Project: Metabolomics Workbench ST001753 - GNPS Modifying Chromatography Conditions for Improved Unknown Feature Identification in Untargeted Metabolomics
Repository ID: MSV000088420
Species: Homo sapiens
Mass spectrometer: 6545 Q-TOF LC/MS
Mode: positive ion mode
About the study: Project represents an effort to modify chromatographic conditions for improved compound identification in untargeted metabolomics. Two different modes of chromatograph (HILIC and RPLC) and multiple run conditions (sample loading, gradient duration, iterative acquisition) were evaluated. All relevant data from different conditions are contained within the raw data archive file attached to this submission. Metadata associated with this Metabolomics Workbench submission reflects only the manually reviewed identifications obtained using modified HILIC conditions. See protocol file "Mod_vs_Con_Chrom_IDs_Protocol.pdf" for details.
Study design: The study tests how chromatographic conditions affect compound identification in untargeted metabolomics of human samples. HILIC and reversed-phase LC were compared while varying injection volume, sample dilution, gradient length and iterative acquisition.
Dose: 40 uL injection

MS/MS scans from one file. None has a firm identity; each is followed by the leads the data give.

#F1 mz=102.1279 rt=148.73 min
main peaks [above 15% of base peak]: 46.0656 [C2H8N+ (loss of C4H8)], 58.0656 [C3H8N+ (loss of C3H8)], 72.0808 [C4H10N+ (loss of C2H6)], 74.0964 [C4H12N+ (loss of C2H4)], 102.1281 [C6H16N+ (precursor)]
other peaks [below 15%]: 41.0391 [C3H5+ (loss of C3H11N)], 44.0499 [C2H6N+ (loss of C4H10)], 57.0693, 57.9351, 87.0681
Assignment: [M+H]+ of C6H15N, probably Triethylamine, CCN(CC)CC.
Chance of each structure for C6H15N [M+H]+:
- Triethylamine, CCN(CC)CC 80%
- other 20%

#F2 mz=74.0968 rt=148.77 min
main peaks [above 15% of base peak]: 44.0500 [C2H6N+ (loss of C2H6)], 46.0656 [C2H8N+ (loss of C2H4)], 74.0966 [C4H12N+ (precursor)]
other peaks [below 15%]: 45.0577
Assignment: Composition C4H12N+; not identified further. Possibly formed in the source.

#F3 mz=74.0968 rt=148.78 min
main peaks [above 15% of base peak]: 44.0501 [C2H6N+ (loss of C2H6)], 46.0656 [C2H8N+ (loss of C2H4)], 74.0963 [C4H12N+ (precursor)]
other peaks [below 15%]: 45.0579
Assignment: Composition C4H12N+; not identified further. Possibly formed in the source.

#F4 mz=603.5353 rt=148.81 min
main peaks [above 15% of base peak]: 81.0691 [C6H9+], 603.5332 [C39H71O4+ (precursor)]
other peaks [below 15%]: 43.0542 [C3H7+], 55.0537 [C4H7+], 57.0702 [C4H9+], 67.0544 [C5H7+], 69.0689 [C5H9+], 83.0845 [C6H11+], 97.0997, 121.1011 [C9H13+], 135.1157 [C10H15+], 177.1157, 265.2524 [C18H33O+], 339.2927
Assignment: Ion formula probably C39H71O4+. Likely class: Glycerolipids.

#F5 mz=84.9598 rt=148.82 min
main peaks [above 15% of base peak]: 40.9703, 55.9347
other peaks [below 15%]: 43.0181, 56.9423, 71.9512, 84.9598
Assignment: Reads as inorganic or metal-containing ion.

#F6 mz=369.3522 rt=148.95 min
main peaks [above 15% of base peak]: 71.0847 [C5H11+], 81.0698 [C6H9+], 83.0863 [C6H11+], 93.0708, 95.0844 [C7H11+], 97.1014 [C7H13+], 109.1011 [C8H13+], 123.1155, 135.1162 [C10H15+], 147.1165 [C11H15+], 149.1326 [C11H17+], 161.1333, 175.1481 [C13H19+], 369.3500 [C27H45+ (precursor)]
Assignment: Composition C27H45+; not identified further.

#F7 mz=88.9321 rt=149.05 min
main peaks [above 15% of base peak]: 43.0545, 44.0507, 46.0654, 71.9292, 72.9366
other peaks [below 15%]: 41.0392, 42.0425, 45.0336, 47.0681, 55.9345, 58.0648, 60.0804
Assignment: Likely iron adduct ion: FeHO2+.

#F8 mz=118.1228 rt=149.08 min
main peaks [above 15% of base peak]: 44.0501 [C2H6N+ (loss of C4H10O)], 58.0654 [C3H8N+ (loss of C3H8O)], 59.0734, 67.9350, 71.9284, 72.0809 [C4H10N+ (loss of C2H6O)], 72.9367, 74.0965 [C4H12N+ (loss of C2H4O)], 100.1114 [C6H14N+ (loss of H2O)]
other peaks [below 15%]: 45.0343 [C2H5O+ (loss of C4H11N)], 46.0651 [C2H8N+ (loss of C4H8O)], 68.9345, 85.9374, 118.1220 [C6H16NO+ (precursor)]
Assignment: [M+H]+ of C6H15NO, probably N,N-Diethylethanolamine, CCN(CC)CCO. Likely class: Organonitrogen compounds.
Chance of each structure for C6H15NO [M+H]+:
- N,N-Diethylethanolamine, CCN(CC)CCO 76%
- other 24%

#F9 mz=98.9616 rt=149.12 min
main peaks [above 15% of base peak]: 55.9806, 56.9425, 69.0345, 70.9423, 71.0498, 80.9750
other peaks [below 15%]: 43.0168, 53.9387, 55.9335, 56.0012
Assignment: Reads as inorganic or metal-containing ion.

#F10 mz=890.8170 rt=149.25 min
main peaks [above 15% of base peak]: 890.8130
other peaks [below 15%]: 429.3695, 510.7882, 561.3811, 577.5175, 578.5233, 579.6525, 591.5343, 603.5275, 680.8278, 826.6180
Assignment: Likely formula C56H104O6 ([M+NH4]+, ion C56H108NO6+).

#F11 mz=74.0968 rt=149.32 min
main peaks [above 15% of base peak]: 44.0501 [C2H6N+ (loss of C2H6)], 46.0655 [C2H8N+ (loss of C2H4)], 74.0967 [C4H12N+ (precursor)]
other peaks [below 15%]: 45.0574, 58.0288
Assignment: Composition C4H12N+; not identified further. Possibly formed in the source.

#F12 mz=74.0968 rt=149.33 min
main peaks [above 15% of base peak]: 44.0501 [C2H6N+ (loss of C2H6)], 46.0656 [C2H8N+ (loss of C2H4)], 74.0966 [C4H12N+ (precursor)]
other peaks [below 15%]: 45.0574
Assignment: Composition C4H12N+; not identified further. Possibly formed in the source.

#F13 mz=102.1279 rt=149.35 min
main peaks [above 15% of base peak]: 46.0656 [C2H8N+ (loss of C4H8)], 58.0656 [C3H8N+ (loss of C3H8)], 74.0964 [C4H12N+ (loss of C2H4)], 102.1268 [C6H16N+ (precursor)]
other peaks [below 15%]: 41.0388 [C3H5+ (loss of C3H11N)], 43.0540, 44.0492 [C2H6N+ (loss of C4H10)], 56.9354, 57.0700 [C4H9+ (loss of C2H7N)], 72.0457, 72.0809 [C4H10N+ (loss of C2H6)], 73.9296, 87.0690
Assignment: [M+H]+ of C6H15N, probably Triethylamine, CCN(CC)CC.
Chance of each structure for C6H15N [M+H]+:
- Triethylamine, CCN(CC)CC 80%
- other 20%

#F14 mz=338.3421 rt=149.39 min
main peaks [above 15% of base peak]: 55.0541 [C4H7+], 57.0703 [C4H9+], 69.0696 [C5H9+], 71.0854 [C5H11+], 81.0697 [C6H9+], 83.0858 [C6H11+], 85.1018 [C6H13+], 97.1008 [C7H13+], 109.1007 [C8H13+], 111.0808 [C7H11O+], 114.0906 [C6H12NO+], 121.1007 [C9H13+], 303.3053 [C22H39+ (loss of H2O + NH3)], 338.3415 [C22H44NO+ (precursor)]
Assignment: Likely formula C22H43NO ([M+H]+, ion C22H44NO+). Likely class: Fatty Acyls.

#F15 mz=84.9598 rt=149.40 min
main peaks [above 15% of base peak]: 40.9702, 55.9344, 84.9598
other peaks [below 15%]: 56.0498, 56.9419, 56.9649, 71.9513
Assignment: Reads as inorganic or metal-containing ion.

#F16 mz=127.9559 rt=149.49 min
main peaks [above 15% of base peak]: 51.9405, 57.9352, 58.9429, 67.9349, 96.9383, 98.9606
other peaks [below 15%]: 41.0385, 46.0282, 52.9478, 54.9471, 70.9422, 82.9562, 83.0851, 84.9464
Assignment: Reads as inorganic or metal-containing ion.

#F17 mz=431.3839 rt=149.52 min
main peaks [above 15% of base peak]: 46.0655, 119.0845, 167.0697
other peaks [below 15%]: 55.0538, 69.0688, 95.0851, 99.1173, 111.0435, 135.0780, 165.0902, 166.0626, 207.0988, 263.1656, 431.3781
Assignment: Small ions: 95.0851 C7H11+, 46.0655 C2H8N+. Ranked ion formulas (unconfirmed): C24H51N2O4+ (56% of fragment height). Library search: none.

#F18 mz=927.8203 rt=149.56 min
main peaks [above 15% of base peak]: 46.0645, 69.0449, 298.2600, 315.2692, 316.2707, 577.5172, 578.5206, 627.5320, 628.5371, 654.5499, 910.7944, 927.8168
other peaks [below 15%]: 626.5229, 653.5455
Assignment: Composition C59H108NO6+; not identified further. What was isolated is the M+1 isotope of that ion.

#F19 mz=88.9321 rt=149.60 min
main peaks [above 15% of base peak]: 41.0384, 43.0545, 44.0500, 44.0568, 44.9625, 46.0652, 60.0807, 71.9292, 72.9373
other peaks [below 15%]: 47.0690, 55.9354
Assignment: Likely iron adduct ion: FeHO2+.

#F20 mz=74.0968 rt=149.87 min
main peaks [above 15% of base peak]: 44.0497 [C2H6N+ (loss of C2H6)], 46.0655 [C2H8N+ (loss of C2H4)], 74.0965 [C4H12N+ (precursor)]
other peaks [below 15%]: 45.0572, 56.9349
Assignment: Composition C4H12N+; not identified further. Possibly formed in the source.

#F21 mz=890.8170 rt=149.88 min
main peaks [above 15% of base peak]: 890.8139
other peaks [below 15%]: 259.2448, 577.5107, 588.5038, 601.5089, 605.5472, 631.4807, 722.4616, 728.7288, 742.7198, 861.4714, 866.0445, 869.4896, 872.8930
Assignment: Ion formula probably C56H108NO6+.

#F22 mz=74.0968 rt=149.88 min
main peaks [above 15% of base peak]: 44.0500 [C2H6N+ (loss of C2H6)], 46.0654 [C2H8N+ (loss of C2H4)], 74.0965 [C4H12N+ (precursor)]
other peaks [below 15%]: 45.0576
Assignment: Composition C4H12N+; not identified further. Possibly formed in the source.

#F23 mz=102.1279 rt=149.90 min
main peaks [above 15% of base peak]: 46.0657 [C2H8N+ (loss of C4H8)], 58.0655 [C3H8N+ (loss of C3H8)], 74.0964 [C4H12N+ (loss of C2H4)], 102.1271 [C6H16N+ (precursor)]
other peaks [below 15%]: 41.0391 [C3H5+ (loss of C3H11N)], 44.0496 [C2H6N+ (loss of C4H10)], 56.9345, 57.0700, 70.0656, 72.0810 [C4H10N+ (loss of C2H6)], 72.9380, 73.9362
Assignment: [M+H]+ of C6H15N, probably Triethylamine, CCN(CC)CC. Likely class: Organonitrogen compounds.
Chance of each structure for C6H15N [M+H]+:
- Triethylamine, CCN(CC)CC 80%
- other 20%

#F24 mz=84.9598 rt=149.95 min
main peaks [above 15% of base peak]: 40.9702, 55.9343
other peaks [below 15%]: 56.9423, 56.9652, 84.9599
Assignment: Reads as inorganic or metal-containing ion.

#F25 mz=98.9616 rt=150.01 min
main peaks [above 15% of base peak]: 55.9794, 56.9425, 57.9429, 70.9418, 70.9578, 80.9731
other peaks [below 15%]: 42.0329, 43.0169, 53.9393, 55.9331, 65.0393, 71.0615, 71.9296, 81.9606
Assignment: Reads as inorganic or metal-containing ion.

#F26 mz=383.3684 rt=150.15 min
main peaks [above 15% of base peak]: 46.0656, 81.0701 [C6H9+], 93.0702 [C7H9+], 95.0866, 109.1007 [C8H13+], 111.1179, 135.1161 [C10H15+], 147.1167 [C11H15+], 161.1322 [C12H17+], 175.1486 [C13H19+], 191.1754, 215.1790 [C16H23+], 229.1956 [C17H25+], 383.3648 [C28H47+ (precursor)]
Assignment: Ion formula probably C28H47+.

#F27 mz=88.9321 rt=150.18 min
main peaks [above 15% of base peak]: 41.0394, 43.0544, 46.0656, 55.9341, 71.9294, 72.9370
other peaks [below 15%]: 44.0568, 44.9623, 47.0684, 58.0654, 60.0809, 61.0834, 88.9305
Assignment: Likely iron adduct ion: FeHO2+.

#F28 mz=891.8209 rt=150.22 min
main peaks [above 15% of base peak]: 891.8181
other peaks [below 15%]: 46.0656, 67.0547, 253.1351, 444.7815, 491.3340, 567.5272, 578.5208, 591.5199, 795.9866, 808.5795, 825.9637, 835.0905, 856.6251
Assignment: Small ions: 67.0547 C5H7+, 46.0656 C2H8N+. No formula scored well. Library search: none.

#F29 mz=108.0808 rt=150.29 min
main peaks [above 15% of base peak]: 41.0395 [C3H5+ (loss of C4H5N)], 65.0380 [C5H5+ (loss of C2H5N)], 67.0547 [C5H7+ (loss of C2H3N)], 108.0803 [C7H10N+ (precursor)]
other peaks [below 15%]: 53.0380 [C4H5+ (loss of C3H5N)], 62.9976, 65.9247, 68.0484, 78.0420, 80.0487 [C5H6N+ (loss of C2H4)], 81.0561, 92.0484 [C6H6N+ (loss of CH4)], 93.0576 [C6H7N+•]
Assignment: Ion formula probably C7H10N+. The call may need more than this one scan.
